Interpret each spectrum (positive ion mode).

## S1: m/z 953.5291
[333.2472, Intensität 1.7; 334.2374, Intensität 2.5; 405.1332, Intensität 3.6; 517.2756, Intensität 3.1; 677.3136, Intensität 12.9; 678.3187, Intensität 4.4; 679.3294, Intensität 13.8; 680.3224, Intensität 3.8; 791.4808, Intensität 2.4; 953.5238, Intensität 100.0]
No annotation. Observed at 463 s.

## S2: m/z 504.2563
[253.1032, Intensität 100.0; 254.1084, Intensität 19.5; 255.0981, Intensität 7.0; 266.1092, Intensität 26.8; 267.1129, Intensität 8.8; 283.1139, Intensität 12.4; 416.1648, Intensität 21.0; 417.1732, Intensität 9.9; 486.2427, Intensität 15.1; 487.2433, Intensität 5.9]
No annotation. Observed at 490 s.

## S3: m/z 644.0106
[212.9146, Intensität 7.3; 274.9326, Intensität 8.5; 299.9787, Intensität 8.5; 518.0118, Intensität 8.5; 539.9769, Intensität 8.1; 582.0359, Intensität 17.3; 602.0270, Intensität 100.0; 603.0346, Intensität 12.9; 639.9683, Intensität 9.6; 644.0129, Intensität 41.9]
Reads as inorganic or metal-containing ion. Observed at 828 s.

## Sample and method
Study organism: Coral
Acquired on: Q Exactive
Study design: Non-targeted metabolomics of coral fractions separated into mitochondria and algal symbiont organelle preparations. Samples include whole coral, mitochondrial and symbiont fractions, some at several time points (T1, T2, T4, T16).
Data set: Coral Organelles
